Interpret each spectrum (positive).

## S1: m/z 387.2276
strong (>30%): 74.097 [C4H12N+] 268.097 286.107 [C16H16NO4+]
medium (5-30%): 269.100 314.138 [C18H20NO4+ loss of C4H11N] 287.110
weak (<5%): 75.100 315.141
Identity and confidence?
Likely formula C22H30N2O4 ([M+H]+, ion C22H31N2O4+). Estimated probability 0.90. Eluted at 3.6 min.

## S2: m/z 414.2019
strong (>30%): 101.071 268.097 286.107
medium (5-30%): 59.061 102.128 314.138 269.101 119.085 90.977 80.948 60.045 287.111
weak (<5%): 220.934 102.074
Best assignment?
Low-mass fragments fit 102.128 C6H16N+, 101.071 C4H9N2O+, 60.045 C2H6NO+, 59.061 C2H7N2+. Formula candidates: C22H28N3O5+ (72% of fragment height). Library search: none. Eluted at 3.7 min.

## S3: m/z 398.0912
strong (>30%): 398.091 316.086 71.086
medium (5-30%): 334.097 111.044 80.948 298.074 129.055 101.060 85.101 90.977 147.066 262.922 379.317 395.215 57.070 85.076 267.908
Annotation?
Low-mass fragments fit 85.101 C6H13+, 85.076 C4H9N2+, 71.086 C5H11+, 57.070 C4H9+. Formula candidates: C17H20NO8S+ (60% of fragment height). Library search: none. Eluted at 3.7 min.

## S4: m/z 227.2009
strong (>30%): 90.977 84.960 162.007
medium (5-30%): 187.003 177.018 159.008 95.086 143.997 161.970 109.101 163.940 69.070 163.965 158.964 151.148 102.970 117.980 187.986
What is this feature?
Likely formula C14H26O2 ([M+H]+, ion C14H27O2+). Some main peaks are unassigned, so the spectrum may be mixed. Eluted at 3.8 min.

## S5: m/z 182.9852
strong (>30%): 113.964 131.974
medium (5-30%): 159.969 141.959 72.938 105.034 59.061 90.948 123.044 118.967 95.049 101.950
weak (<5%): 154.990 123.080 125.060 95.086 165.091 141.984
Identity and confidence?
Reads as inorganic or metal-containing ion. Estimated probability 0.80. Eluted at 3.8 min.

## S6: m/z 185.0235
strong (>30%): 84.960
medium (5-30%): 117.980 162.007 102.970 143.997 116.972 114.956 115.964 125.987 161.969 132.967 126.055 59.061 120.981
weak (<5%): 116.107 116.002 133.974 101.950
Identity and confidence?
Reads as inorganic or metal-containing ion. Estimated probability 0.80. Eluted at 3.8 min.

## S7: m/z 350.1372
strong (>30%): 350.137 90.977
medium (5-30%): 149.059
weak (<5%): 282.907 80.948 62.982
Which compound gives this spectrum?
The ion is C19H21NNaO4+. This ion alone may not settle the call. Eluted at 3.9 min.

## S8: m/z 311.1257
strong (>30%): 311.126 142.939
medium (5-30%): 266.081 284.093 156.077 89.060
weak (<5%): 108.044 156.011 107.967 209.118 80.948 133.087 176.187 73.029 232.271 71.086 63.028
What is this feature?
Best ion formula, uncertain: C19H19O4+. This ion alone may not settle the call. Eluted at 3.9 min.

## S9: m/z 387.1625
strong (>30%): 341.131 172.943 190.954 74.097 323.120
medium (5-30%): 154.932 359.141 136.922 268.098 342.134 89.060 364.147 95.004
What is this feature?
Low-mass fragments fit 89.060 C4H9O2+, 74.097 C4H12N+. No confident formula. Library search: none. Eluted at 3.9 min.

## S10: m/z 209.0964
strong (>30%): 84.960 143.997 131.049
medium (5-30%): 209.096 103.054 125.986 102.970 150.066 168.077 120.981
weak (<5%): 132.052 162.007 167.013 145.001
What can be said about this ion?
Likely calcium adduct ion: CaC9H17N2O+. Estimated probability 0.62. Eluted at 3.9 min.

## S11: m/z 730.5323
strong (>30%): 59.050 [C3H7O+]
medium (5-30%): 117.091 [C6H13O2+] 115.076 [C6H11O2+] 175.133 [C9H19O3+] 57.034 [C3H5O+] 97.065 [C6H9O+]
weak (<5%): 552.750 394.188 172.177 178.871 75.925
What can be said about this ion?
Best ion formula, uncertain: C36H76NO13+. Estimated probability 0.67. Eluted at 4.0 min.
Possible structures for C36H72O13 [M+NH4]+ (probability): CC(O)COC(C)COC(C)COC(C)COC(C)COC(C)COC(C)COC(C)COC(C)COC(C)COC(C)COCC1CO1 (in silico) (0.12); something else (0.88)

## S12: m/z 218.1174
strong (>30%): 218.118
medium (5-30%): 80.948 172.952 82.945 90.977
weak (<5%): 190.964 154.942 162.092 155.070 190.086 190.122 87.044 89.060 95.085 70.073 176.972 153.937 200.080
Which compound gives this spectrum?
Best ion formula, uncertain: C13H16NO2+. This spectrum alone may not be enough to confirm it. Eluted at 4.0 min.

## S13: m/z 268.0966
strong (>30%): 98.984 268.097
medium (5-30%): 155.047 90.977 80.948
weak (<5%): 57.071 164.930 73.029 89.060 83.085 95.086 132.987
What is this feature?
Best ion formula, uncertain: C16H14NO3+. This scan alone may not settle the call. Some main peaks are unassigned, so the spectrum may be mixed. Eluted at 4.1 min.

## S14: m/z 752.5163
strong (>30%): 89.060 [C4H9O2+ from *CCOCCO] 133.086 [C6H13O3+ from *CCOCCOCCO] 57.070 [C4H9+ from *C(C)(C)C] 277.216 [C18H29O2+ from *CCOCCOc1ccc(C(C)(C)CC(C)(C)C)cc1]
medium (5-30%): 233.190 [C16H25O+ from *CCOc1ccc(C(C)(C)CC(C)(C)C)cc1] 87.044 [C4H7O2+] 121.065 [C8H9O+] 177.112 [C8H17O4+ from *CCOCCOCCOCCO] 131.069 [C6H11O3+] 147.081 [C10H11O+] 670.044 384.954 343.946 122.069 689.408 197.200 88.998 73.065 [C4H9O+]
Which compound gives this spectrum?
Likely CC(C)(C)CC(C)(C)c1ccc(OCCOCCOCCOCCOCCOCCOCCOCCOCCOCCOCCOCCO)cc1 (C38H70O13, [M+NH4]+). Likely class: Benzene and substituted derivatives. Estimated probability 0.74. Eluted at 4.2 min.
Possible structures for C38H70O13 [M+NH4]+ (probability): CC(C)(C)CC(C)(C)c1ccc(OCCOCCOCCOCCOCCOCCOCCOCCOCCOCCOCCOCCO)cc1 (0.74); CCCCCCCCc1ccc(OCCOCCOCCOCCOCCOCCOCCOCCOCCOCCOCCOCCO)cc1 (0.04); something else (0.22)

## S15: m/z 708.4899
strong (>30%): 89.060 [C4H9O2+ from *CCOCCO] 133.086 [C6H13O3+ from *CCOCCOCCO] 57.070 [C4H9+ from *C(C)(C)C]
medium (5-30%): 277.216 [C18H29O2+ from *CCOCCOc1ccc(C(C)(C)CC(C)(C)C)cc1] 87.044 [C4H7O2+] 233.190 [C16H25O+ from *CCOc1ccc(C(C)(C)CC(C)(C)C)cc1] 121.065 [C8H9O+] 177.112 [C8H17O4+ from *CCOCCOCCOCCO] 165.091 [C10H13O2+] 147.081 [C10H11O+]
weak (<5%): 321.242 131.071 197.958 427.439 309.311 260.209 602.895 73.065
Annotation?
Likely Octoxynol-11, CC(C)(C)CC(C)(C)c1ccc(OCCOCCOCCOCCOCCOCCOCCOCCOCCOCCOCCO)cc1 (C36H66O12, [M+NH4]+). Likely class: Benzene and substituted derivatives. Estimated probability 0.75. Eluted at 4.2 min.
Possible structures for C36H66O12 [M+NH4]+ (probability): Octoxynol-11, CC(C)(C)CC(C)(C)c1ccc(OCCOCCOCCOCCOCCOCCOCCOCCOCCOCCOCCO)cc1 (0.75); CCCCCCCCc1ccc(OCCOCCOCCOCCOCCOCCOCCOCCOCCOCCOCCO)cc1 (0.03); something else (0.22)

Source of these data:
Species: Homo sapiens
Acquired on: Q Exactive
Run details: extract: ethanol-water (9:1); method: C18 reverse phase, positive ESI, Q Exactive
